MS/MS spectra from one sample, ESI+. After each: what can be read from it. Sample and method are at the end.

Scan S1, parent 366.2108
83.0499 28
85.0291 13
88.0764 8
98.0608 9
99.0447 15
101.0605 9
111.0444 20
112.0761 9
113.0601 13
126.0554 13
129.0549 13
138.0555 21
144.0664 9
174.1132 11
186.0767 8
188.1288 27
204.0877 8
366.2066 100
By mass alone: 174.1132 C8H16NO3+, 144.0664 C6H10NO3+, 138.0555 C7H8NO2+, 126.0554 C6H8NO2+, 113.0601 C6H9O2+, 112.0761 C6H10NO+, 111.0444 C6H7O2+, 101.0605 C5H9O2+, 99.0447 C5H7O2+, 98.0608 C5H8NO+, 88.0764 C4H10NO+, 85.0291 C4H5O2+, 83.0499 C5H7O+. Tentative formulas, best first: C20H32NO3S+ 0.40. RT = 39 s

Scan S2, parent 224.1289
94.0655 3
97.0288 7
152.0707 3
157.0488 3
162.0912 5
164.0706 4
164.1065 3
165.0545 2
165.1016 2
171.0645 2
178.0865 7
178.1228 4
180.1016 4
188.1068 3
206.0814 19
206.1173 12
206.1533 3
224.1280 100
Best ion formula, uncertain: C12H18NO3+. RT = 40 s

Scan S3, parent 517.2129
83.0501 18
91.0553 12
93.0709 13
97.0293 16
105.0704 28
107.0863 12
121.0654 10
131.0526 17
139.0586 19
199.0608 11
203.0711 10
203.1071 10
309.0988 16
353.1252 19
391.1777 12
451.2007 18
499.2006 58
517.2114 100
By mass alone: 121.0654 C8H9O+, 107.0863 C8H11+, 105.0704 C8H9+, 97.0293 C5H5O2+, 93.0709 C7H9+, 91.0553 C7H7+, 83.0501 C5H7O+. Possible markers: 91.0553 (benzyl or tropylium). RT = 50 s

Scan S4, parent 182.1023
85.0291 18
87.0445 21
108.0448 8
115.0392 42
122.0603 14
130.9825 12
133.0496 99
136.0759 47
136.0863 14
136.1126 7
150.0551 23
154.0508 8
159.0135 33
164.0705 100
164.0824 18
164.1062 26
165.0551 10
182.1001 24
Ion C6H16NO5+, likely [M+NH4]+ of C6H12O5; structure open. RT = 50 s

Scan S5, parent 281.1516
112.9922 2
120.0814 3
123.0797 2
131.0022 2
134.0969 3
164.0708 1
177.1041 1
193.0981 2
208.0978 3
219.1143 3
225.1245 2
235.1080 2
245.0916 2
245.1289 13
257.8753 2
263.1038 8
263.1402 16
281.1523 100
By mass alone: 134.0969 C9H12N+, 120.0814 C8H10N+. Possible markers: 120.0814 (phenylalanine immonium). RT = 56 s

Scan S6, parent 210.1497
83.0499 4 C5H7O+
85.0291 10 C4H5O2+
85.0652 2 C5H9O+
86.0970 2 C5H12N+
87.0448 8 C4H7O2+
99.0447 3 C5H7O2+
111.0443 2 C6H7O2+ (C6H13N lost)
115.0753 2 C6H11O2+ (C6H9N lost)
129.0544 2
143.0704 2
161.0808 3
164.0710 2
164.1073 2 C10H14NO+ (C2H6O lost)
192.0656 4
192.1023 7
192.1382 2 C12H18NO+ (H2O lost)
195.0756 11
210.1490 100 C12H20NO2+ (precursor)
The ion is C12H20NO2+. (p = 0.99). RT = 62 s

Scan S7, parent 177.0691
88.9691 8 C2HO2S+ (C4H12N2 lost)
90.9483 4
106.0326 32 C3H8NOS+ (C3H5NO lost)
107.9510 7
114.9720 2
125.9612 4
128.9511 43
131.0855 2
135.9455 19
146.9616 14
153.9559 5
158.9613 4
160.0429 100 C6H10NO2S+ (NH3 lost)
177.0681 6 C6H13N2O2S+ (precursor)
Best ion formula, uncertain: C6H13N2O2S+. The call may need more than this one scan. (p = 0.80). RT = 153 s

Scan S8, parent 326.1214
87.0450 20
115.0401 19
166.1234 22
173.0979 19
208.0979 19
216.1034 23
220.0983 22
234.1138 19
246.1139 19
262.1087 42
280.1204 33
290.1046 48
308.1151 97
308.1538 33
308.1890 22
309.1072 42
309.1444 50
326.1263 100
Best ion formula, uncertain: C13H21NNaO7+. Another ion of the same compound would help confirm this. RT = 155 s

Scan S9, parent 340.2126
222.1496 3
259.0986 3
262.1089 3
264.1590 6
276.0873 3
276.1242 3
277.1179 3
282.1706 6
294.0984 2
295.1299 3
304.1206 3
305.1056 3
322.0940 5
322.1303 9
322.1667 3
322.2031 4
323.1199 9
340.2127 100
Losses from the precursor: H2O to 322.2031. RT = 164 s

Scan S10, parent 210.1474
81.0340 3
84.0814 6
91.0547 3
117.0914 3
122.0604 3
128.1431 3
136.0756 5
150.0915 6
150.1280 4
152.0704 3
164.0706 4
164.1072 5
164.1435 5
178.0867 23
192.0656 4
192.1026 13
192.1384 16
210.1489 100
Losses from the precursor: H2O to 192.1384, CH2O2 to 164.1435, C2H6O to 164.1072, C2H4O2 to 150.1280. By mass alone: 164.1435 C11H18N+, 150.1280 C10H16N+, 122.0604 C7H8NO+, 117.0914 C6H13O2+, 91.0547 C7H7+, 84.0814 C5H10N+, 81.0340 C5H5O+. Possible markers: 84.0814 (lysine or pipecolate immonium). RT = 169 s

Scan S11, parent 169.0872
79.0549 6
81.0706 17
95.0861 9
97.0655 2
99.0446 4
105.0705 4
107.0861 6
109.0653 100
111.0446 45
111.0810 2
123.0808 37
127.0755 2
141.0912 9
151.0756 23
Losses from the precursor: C2H4O2 to 109.0653. By mass alone: 123.0808 C8H11O+, 111.0446 C6H7O2+, 109.0653 C7H9O+, 107.0861 C8H11+, 95.0861 C7H11+, 81.0706 C6H9+, 79.0549 C6H7+. RT = 175 s

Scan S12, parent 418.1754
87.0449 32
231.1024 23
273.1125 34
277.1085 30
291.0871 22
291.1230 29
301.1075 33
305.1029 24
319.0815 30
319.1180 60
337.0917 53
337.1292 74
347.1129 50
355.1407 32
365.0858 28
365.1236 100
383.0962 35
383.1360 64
By mass alone: 87.0449 C4H7O2+. RT = 180 s

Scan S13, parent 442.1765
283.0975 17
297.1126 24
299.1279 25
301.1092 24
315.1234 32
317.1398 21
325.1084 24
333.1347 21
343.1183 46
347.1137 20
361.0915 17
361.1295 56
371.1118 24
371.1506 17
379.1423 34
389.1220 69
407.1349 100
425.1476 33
No annotation. RT = 184 s

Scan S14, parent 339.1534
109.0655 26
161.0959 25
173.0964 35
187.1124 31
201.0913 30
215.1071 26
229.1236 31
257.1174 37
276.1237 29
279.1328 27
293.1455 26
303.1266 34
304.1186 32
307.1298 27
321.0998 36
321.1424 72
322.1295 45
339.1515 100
Likely calcium adduct ion: CaC11H29N3O4S+. (p = 0.52). RT = 186 s

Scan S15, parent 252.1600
136.0760 2
148.0755 2 C9H10NO+
149.0840 3
178.1226 2
192.1021 2
192.1380 3
206.0822 2
206.1175 2
206.1542 48 C13H20NO+ (CH2O2 lost)
211.1445 5
216.1029 1
220.0976 1
220.1334 13 C13H18NO2+ (CH4O lost)
234.0763 13
234.1139 4
234.1491 46 C14H20NO2+ (H2O lost)
252.1596 100 C14H22NO3+ (precursor)
Ion C14H22NO3+, likely [M+H]+ of C14H21NO3; structure open. (p = 0.83). RT = 192 s.
Candidates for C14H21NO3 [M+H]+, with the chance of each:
- CCCCCCCNc1c(O)cccc1C(=O)O: 0.10
- not listed: 0.90

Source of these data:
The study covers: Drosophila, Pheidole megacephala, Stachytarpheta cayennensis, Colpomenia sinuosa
Instrument: Q Exactive
Sample metadata: latitude and longitude as deposited: 21.65 N, 158.07 W; material: seawater dissolved organic matter; method: C18 reverse phase, positive mode, Q Exactive; extract: methanol (100%)
Dataset: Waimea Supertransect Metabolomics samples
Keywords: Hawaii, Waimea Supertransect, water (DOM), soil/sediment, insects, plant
